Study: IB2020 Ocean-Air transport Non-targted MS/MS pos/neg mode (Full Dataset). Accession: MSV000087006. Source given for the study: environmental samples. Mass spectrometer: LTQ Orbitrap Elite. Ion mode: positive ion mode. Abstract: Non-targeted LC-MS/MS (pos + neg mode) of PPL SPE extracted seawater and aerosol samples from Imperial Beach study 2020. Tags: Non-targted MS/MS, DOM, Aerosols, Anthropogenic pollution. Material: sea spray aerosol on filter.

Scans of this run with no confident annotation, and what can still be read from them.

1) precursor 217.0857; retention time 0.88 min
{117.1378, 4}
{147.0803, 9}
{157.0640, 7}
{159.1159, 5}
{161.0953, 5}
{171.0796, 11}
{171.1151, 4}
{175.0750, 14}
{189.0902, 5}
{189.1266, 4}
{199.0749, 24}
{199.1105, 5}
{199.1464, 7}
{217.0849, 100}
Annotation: Ion C13H13O3+, likely [M+H]+ of C13H12O3; structure open. (p = 0.82).
Peaks: 147.0803 = C10H11O+ (loss of C3H2O2); 157.0640 = C11H9O+ (loss of C2H4O2); 161.0953 = C11H13O+ (loss of C2O2); 171.0796 = C12H11O+ (loss of CH2O2); 175.0750 = C11H11O2+ (loss of C2H2O); 189.0902 = C12H13O2+ (loss of CO); 199.0749 = C13H11O2+ (loss of H2O); 217.0849 = C13H13O3+ (precursor)

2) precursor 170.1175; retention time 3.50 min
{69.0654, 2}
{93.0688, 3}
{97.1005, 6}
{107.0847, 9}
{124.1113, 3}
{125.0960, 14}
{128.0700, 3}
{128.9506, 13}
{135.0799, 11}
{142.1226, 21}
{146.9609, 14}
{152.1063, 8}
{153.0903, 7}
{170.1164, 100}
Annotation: Ion formula C9H16NO2+; adduct and structure open. A better scan would help confirm this. (p = 0.98).
Peaks: 93.0688 = C7H9+ (loss of C2H7NO2); 97.1005 = C7H13+ (loss of C2H3NO2); 107.0847 = C8H11+ (loss of CH5NO2); 124.1113 = C8H14N+ (loss of CH2O2); 125.0960 = C8H13O+ (loss of CH3NO); 128.0700 = C6H10NO2+ (loss of C3H6); 135.0799 = C9H11O+ (loss of H2O + NH3); 142.1226 = C8H16NO+ (loss of CO); 152.1063 = C9H14NO+ (loss of H2O); 153.0903 = C9H13O2+ (loss of NH3); 170.1164 = C9H16NO2+ (precursor)

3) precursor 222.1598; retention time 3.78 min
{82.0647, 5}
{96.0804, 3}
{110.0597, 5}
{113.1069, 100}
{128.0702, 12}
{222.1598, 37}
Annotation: Ion C12H20N3O+, likely [M+H]+ of C12H19N3O; structure open. (p = 0.73).
Peaks: 82.0647 = C5H8N+; 110.0597 = C6H8NO+; 113.1069 = C6H13N2+; 222.1598 = C12H20N3O+ (precursor)
Chance of each structure for C12H19N3O [M+H]+: CC(CCC#N)c1nc(CC(C)(C)C)no1 0.13; 4-[3-(3-methylbutyl)-1,2,4-oxadiazol-5-yl]pentanenitrile, CC(C)CCc1noc(C(C)CCC#N)n1 0.09; other 0.78

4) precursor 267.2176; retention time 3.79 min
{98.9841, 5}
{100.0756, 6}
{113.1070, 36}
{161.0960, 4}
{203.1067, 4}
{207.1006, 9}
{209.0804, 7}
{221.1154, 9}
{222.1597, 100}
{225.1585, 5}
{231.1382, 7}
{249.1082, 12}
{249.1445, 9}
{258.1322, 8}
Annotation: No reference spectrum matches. No formula scored well. Mass differences fit C2H7N to 222.1597. Low-mass fragments fit 113.1070 C6H13N2+, 100.0756 C5H10NO+.

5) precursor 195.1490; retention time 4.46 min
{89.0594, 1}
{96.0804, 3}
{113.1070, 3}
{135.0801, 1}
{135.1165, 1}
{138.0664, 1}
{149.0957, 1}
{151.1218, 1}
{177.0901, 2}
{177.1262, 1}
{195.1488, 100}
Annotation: Best ion formula, uncertain: C11H19N2O+. (p = 0.88).
Peaks: 96.0804 = C6H10N+ (loss of C5H9NO); 113.1070 = C6H13N2+ (loss of C5H6O); 135.0801 = C9H11O+ (loss of C2H8N2); 135.1165 = C10H15+ (loss of CH4N2O); 149.0957 = C10H13O+ (loss of CH6N2); 151.1218 = C9H15N2+ (loss of C2H4O); 195.1488 = C11H19N2O+ (precursor)

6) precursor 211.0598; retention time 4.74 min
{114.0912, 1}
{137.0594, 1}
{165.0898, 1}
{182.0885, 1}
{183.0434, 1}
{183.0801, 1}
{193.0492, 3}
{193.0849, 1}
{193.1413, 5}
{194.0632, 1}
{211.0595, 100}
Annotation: Ion C10H11O5+, likely [M+H]+ of C10H10O5; structure open.

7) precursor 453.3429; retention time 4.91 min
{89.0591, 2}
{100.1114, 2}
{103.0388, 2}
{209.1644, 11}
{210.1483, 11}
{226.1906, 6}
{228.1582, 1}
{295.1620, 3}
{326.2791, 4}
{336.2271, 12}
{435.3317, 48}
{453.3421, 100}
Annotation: Tentatively O=C1CCCCC(=O)NCCCCCCNC(=O)CCCCC(=O)NCCCCCCN1 (C24H44N4O4, [M+H]+). Likely class: Lactams. (p = 0.62).
Peaks: 103.0388 = C4H7O3+; 209.1644 = C12H21N2O+; 210.1483 = C12H20NO2+; 226.1906 = C12H24N3O+; 326.2791 = C18H36N3O2+; 336.2271 = C18H30N3O3+; 435.3317 = C24H43N4O3+ (loss of H2O); 453.3421 = C24H45N4O4+ (precursor)
Chance of each structure for C24H44N4O4 [M+H]+: O=C1CCCCC(=O)NCCCCCCNC(=O)CCCCC(=O)NCCCCCCN1 0.62; O=C1CCCCCNC(=O)CCCCCNC(=O)CCCCCNC(=O)CCCCCN1 0.08; other 0.30

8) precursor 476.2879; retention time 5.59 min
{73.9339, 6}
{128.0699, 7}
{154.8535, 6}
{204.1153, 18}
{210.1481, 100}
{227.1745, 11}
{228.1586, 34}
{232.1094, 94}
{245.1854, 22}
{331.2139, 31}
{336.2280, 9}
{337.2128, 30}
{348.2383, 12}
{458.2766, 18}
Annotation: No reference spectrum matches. No formula scored well. Mass differences fit H2O to 458.2766. Low-mass fragments fit 128.0699 C6H10NO2+.

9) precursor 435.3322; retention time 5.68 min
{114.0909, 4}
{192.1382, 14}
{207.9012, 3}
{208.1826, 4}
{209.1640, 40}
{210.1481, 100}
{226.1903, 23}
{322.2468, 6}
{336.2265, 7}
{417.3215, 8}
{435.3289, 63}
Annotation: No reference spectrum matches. Formula candidates: C24H43N4O3+ (73% of fragment height). Top candidate: [M+H]+ of C24H42N4O3. Under C24H43N4O3+: main product ions: 417.3215 C24H41N4O2+, 336.2265 C18H30N3O3+, 322.2468 C18H32N3O2+, 226.1903 C12H24N3O+, 210.1481 C12H20NO2+, 209.1640 C12H21N2O+, 192.1382 C12H18NO+.

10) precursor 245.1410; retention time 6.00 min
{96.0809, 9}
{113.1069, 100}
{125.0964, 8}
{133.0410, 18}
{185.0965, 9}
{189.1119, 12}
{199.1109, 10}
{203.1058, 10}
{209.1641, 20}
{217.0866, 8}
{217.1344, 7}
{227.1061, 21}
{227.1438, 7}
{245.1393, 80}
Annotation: Best ion formula, uncertain: C12H22ClN2O+. (p = 0.57).
Peaks: 96.0809 = C6H10N+; 113.1069 = C6H13N2+; 125.0964 = C8H13O+; 133.0410 = C6H10ClO+; 209.1641 = C12H21N2O+ (loss of HCl); 227.1061 = C12H18ClNO+•; 245.1393 = C12H22ClN2O+ (precursor)
Chance of each structure for C12H21ClN2O [M+H]+: 1-chloro-N-(cyclohexylideneamino)-1-(oxolan-2-yl)ethanamine, CC(Cl)(NN=C1CCCCC1)C1CCCO1 0.19; 4-chloro-1-(3-pyrrolidin-1-ylpyrrolidin-1-yl)butan-1-one, O=C(CCCCl)N1CCC(N2CCCC2)C1 0.04; [1-chloro-1-(oxolan-2-yl)ethyl]-cyclohexyldiazene, CC(Cl)(N=NC1CCCCC1)C1CCCO1 0.03; other 0.74

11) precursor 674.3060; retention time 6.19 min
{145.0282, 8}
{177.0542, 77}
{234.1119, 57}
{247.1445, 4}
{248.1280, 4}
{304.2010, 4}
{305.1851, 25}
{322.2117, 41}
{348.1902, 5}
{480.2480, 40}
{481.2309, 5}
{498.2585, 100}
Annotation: Tentatively N(1),N(5),N(10)-triferuloyl spermidine, COc1cc(C=CC(=O)NCCCCN(CCCNC(=O)C=Cc2ccc(O)c(OC)c2)C(=O)C=Cc2ccc(O)c(OC)c2)ccc1O (C37H43N3O9, [M+H]+). Likely class: Cinnamic acids and derivatives. (p = 0.54).
Peaks: 145.0282 = C9H5O2+; 177.0542 = C10H9O3+; 234.1119 = C13H16NO3+; 248.1280 = C14H18NO3+; 304.2010 = C17H26N3O2+; 305.1851 = C17H25N2O3+; 322.2117 = C17H28N3O3+; 348.1902 = C18H26N3O4+; 480.2480 = C27H34N3O5+; 481.2309 = C27H33N2O6+; 498.2585 = C27H36N3O6+
Chance of each structure for C37H43N3O9 [M+H]+: N(1),N(5),N(10)-triferuloyl spermidine, COc1cc(C=CC(=O)NCCCCN(CCCNC(=O)C=Cc2ccc(O)c(OC)c2)C(=O)C=Cc2ccc(O)c(OC)c2)ccc1O 0.54; COc1cc(C=CC(=O)C(CCCNCCCN)N(C(=O)C=Cc2ccc(O)c(OC)c2)C(=O)C=Cc2ccc(O)c(OC)c2)ccc1O 0.04; other 0.42

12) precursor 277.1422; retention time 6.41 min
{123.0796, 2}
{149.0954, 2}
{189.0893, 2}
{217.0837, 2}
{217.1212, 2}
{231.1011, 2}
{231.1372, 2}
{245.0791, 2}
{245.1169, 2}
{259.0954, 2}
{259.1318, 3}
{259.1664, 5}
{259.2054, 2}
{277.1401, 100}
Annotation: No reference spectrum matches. No formula scored well. Mass differences fit H2O to 259.1318, CH4O to 245.1169, CH2O2 to 231.1372, C2H4O2 to 217.1212. Low-mass fragments fit 149.0954 C10H13O+.

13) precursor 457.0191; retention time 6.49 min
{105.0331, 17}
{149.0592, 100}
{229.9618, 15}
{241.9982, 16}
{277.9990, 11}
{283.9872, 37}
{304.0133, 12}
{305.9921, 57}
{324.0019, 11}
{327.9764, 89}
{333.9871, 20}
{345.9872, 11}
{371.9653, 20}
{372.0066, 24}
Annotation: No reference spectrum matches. Formula candidates: C18H15Cl2N2O8+ (94% of fragment height). Mass differences fit C5H7NO3 to 327.9764.

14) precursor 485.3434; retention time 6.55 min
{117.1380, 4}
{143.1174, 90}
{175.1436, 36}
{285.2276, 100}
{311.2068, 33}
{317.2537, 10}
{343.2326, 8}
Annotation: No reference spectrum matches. Formula candidates: C23H45N6O5+ (100% of fragment height). Low-mass fragments fit 143.1174 C7H15N2O+.

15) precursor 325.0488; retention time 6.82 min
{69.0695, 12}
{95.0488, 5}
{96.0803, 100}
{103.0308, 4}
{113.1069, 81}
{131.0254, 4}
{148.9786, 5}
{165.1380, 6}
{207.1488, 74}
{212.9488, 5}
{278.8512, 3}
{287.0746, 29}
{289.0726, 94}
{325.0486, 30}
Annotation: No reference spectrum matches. Formula candidates: C15H15Cl2N2O2+ (61% of fragment height). Mass differences fit HCl to 289.0726. Low-mass fragments fit 113.1069 C6H13N2+, 96.0803 C6H10N+, 95.0488 C6H7O+, 69.0695 C5H9+.

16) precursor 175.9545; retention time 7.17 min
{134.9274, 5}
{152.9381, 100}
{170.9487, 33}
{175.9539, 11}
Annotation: Likely inorganic or metal-containing ion. (p = 0.80)

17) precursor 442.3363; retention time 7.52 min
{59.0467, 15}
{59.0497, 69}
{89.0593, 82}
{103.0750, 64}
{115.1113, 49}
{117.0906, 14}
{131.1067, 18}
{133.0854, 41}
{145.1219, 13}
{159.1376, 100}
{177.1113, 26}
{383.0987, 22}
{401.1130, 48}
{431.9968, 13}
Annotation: Ion C21H48NO8+, likely [M+NH4]+ of C21H44O8; structure open. A better scan would help confirm this. (p = 0.81).
Peaks: 59.0497 = C3H7O+; 89.0593 = C4H9O2+; 103.0750 = C5H11O2+; 115.1113 = C7H15O+; 117.0906 = C6H13O2+; 131.1067 = C7H15O2+; 133.0854 = C6H13O3+; 145.1219 = C8H17O2+; 159.1376 = C9H19O2+; 177.1113 = C8H17O4+

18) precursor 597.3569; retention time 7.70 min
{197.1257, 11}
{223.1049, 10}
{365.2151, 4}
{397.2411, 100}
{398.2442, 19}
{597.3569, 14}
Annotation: Best ion formula, uncertain: C26H50N6NaO8+. (p = 0.58).
Peaks: 197.1257 = C8H18N2NaO2+; 223.1049 = C9H16N2NaO3+; 397.2411 = C17H34N4NaO5+; 597.3569 = C26H50N6NaO8+ (precursor)
Chance of each structure for C26H50N6O8 [M+Na]+: COC(=O)NCCCCCCNC(=O)N(CCCCCCNC(=O)OC)C(=O)NCCCCCCNC(=O)OC (in silico) 0.06; CC(=O)N(O)CCCCCNC(=O)CCC(=O)N(O)CCCCCCNC(=O)CCC(=O)N(O)CCCCCN 0.05; other 0.89

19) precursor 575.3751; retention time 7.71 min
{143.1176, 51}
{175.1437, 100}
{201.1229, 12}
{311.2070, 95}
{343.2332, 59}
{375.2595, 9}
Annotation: Ion C26H51N6O8+, likely [M+H]+ of C26H50N6O8; structure open. (p = 0.78).
Peaks: 143.1176 = C7H15N2O+; 175.1437 = C8H19N2O2+; 201.1229 = C9H17N2O3+; 311.2070 = C15H27N4O3+; 343.2332 = C16H31N4O4+; 375.2595 = C17H35N4O5+
Chance of each structure for C26H50N6O8 [M+H]+: COC(=O)NCCCCCCNC(=O)N(CCCCCCNC(=O)OC)C(=O)NCCCCCCNC(=O)OC (in silico) 0.12; other 0.88

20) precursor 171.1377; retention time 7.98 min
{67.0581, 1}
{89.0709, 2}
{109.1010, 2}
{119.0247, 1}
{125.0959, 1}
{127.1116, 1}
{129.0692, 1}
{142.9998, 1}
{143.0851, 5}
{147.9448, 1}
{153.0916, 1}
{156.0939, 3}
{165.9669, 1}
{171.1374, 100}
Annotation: Best ion formula, uncertain: C10H19O2+. Possibly formed in the source.

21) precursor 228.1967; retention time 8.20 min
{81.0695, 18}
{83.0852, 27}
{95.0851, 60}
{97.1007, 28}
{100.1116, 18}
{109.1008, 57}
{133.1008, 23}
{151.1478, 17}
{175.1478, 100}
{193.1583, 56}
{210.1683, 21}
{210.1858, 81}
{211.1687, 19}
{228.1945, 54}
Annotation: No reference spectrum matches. No formula scored well. Mass differences fit H2O to 210.1858, H2O + NH3 to 193.1583. Low-mass fragments fit 151.1478 C11H19+, 109.1008 C8H13+, 100.1116 C6H14N+, 97.1007 C7H13+, 95.0851 C7H11+, 83.0852 C6H11+, 81.0695 C6H9+.

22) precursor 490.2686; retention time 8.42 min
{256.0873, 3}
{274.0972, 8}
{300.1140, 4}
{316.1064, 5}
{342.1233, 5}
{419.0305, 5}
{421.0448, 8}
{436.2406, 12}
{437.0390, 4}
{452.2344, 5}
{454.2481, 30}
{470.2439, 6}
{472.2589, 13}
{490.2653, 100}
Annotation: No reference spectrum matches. No formula scored well. Mass differences fit H2O to 472.2589, 2 H2O to 454.2481.

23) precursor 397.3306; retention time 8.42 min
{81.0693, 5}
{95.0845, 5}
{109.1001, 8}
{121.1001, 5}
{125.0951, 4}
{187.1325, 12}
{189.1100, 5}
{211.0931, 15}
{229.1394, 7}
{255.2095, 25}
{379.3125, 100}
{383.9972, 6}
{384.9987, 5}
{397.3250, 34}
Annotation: Best ion formula, uncertain: C24H45O4+. Much of the strong signal is not assigned to this ion.

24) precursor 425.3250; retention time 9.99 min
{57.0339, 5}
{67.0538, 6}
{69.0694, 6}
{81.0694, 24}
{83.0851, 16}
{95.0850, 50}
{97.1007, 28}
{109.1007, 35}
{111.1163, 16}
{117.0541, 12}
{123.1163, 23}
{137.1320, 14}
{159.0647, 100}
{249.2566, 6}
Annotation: Best ion formula, uncertain: C25H45O5+.
Peaks: 57.0339 = C3H5O+; 67.0538 = C5H7+; 69.0694 = C5H9+; 81.0694 = C6H9+; 83.0851 = C6H11+; 95.0850 = C7H11+; 97.1007 = C7H13+; 109.1007 = C8H13+; 111.1163 = C8H15+; 117.0541 = C5H9O3+; 123.1163 = C9H15+; 137.1320 = C10H17+; 159.0647 = C7H11O4+; 249.2566 = C18H33+

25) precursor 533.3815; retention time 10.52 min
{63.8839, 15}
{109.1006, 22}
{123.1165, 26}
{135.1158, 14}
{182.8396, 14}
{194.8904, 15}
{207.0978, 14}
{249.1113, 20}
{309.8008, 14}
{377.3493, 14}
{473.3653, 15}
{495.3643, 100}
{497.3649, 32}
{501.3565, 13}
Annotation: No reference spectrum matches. No formula scored well. Low-mass fragments fit 135.1158 C10H15+, 123.1165 C9H15+, 109.1006 C8H13+.

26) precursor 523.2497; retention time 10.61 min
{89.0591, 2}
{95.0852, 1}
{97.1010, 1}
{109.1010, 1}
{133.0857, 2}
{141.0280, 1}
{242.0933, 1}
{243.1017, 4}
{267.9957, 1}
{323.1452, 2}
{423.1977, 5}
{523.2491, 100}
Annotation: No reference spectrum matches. No formula scored well. Low-mass fragments fit 133.0857 C6H13O3+, 109.1010 C8H13+, 97.1010 C7H13+, 95.0852 C7H11+, 89.0591 C4H9O2+. Often a marker: 133.0857 (polyethylene glycol unit), 89.0591 (polyethylene glycol unit); isomers are possible.

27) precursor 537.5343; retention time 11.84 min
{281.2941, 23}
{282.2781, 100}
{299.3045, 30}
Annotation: [M+H]+ of C34H68N2O2; probably N-[2-(hexadecanoylamino)ethyl]hexadecanamide, CCCCCCCCCCCCCCCC(=O)NCCNC(=O)CCCCCCCCCCCCCCC or a near isomer. Likely class: Fatty Acyls. (p = 0.73).
Peaks: 281.2941 = C18H37N2+; 282.2781 = C18H36NO+; 299.3045 = C18H39N2O+
Chance of each structure for C34H68N2O2 [M+H]+: N-[2-(hexadecanoylamino)ethyl]hexadecanamide, CCCCCCCCCCCCCCCC(=O)NCCNC(=O)CCCCCCCCCCCCCCC 0.73; 2-hexyl-N-[2-(2-hexyldecanoylamino)ethyl]decanamide, CCCCCCCCC(CCCCCC)C(=O)NCCNC(=O)C(CCCCCC)CCCCCCCC 0.04; other 0.23

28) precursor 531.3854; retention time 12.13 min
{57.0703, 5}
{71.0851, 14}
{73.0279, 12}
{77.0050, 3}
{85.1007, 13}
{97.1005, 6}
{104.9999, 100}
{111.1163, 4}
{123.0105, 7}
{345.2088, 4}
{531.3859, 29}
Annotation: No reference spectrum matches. Formula candidates: C33H55O3S+ (82% of fragment height). Top candidate: [M+H]+ of C33H54O3S. Under C33H55O3S+: assigned ions: 123.0105 C3H7O3S+, 111.1163 C8H15+, 104.9999 C3H5O2S+, 97.1005 C7H13+, 85.1007 C6H13+, 73.0279 C3H5O2+, 71.0851 C5H11+, 57.0703 C4H9+.

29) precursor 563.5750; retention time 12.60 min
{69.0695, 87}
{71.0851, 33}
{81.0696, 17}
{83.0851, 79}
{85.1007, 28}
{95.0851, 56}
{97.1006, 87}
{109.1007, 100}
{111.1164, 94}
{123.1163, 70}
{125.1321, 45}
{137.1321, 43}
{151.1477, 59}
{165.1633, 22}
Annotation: Best ion formula, uncertain: C38H75O2+. (p = 0.76).
Peaks: 69.0695 = C5H9+; 71.0851 = C5H11+; 81.0696 = C6H9+; 83.0851 = C6H11+; 85.1007 = C6H13+; 95.0851 = C7H11+; 97.1006 = C7H13+; 109.1007 = C8H13+; 111.1164 = C8H15+; 123.1163 = C9H15+; 125.1321 = C9H17+; 137.1321 = C10H17+; 151.1477 = C11H19+; 165.1633 = C12H21+

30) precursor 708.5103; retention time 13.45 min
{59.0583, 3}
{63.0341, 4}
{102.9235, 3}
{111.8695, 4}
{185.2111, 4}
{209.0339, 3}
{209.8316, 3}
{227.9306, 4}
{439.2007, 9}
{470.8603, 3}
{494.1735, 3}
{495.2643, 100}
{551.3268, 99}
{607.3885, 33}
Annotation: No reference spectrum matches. Formula candidates: C44H71NO4P+ (50% of fragment height).
